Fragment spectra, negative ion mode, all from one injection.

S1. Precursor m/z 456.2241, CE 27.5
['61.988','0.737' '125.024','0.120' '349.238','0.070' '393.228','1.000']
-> Best ion formula, uncertain: C22H34NO9-.

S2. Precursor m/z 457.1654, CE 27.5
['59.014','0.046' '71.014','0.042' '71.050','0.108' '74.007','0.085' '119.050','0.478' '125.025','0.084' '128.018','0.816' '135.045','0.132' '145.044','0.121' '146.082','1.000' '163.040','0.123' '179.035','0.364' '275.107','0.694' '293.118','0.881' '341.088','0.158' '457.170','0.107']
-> Small ions: 146.082 C6H12NO3-, 125.025 C6H5O3-, 71.050 C4H7O-. Formula candidates: C20H29N2O8S- (87% of fragment height).

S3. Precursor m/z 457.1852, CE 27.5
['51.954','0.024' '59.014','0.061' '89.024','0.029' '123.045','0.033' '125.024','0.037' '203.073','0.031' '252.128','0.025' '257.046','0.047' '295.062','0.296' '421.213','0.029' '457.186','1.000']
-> Small ions: 123.045 C7H7O2-, 89.024 C3H5O3-, 59.014 C2H3O2-.

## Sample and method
Species named by the depositors: Taxus wallichiana var. chinensis
Mass spectrometer: Q Exactive
Project: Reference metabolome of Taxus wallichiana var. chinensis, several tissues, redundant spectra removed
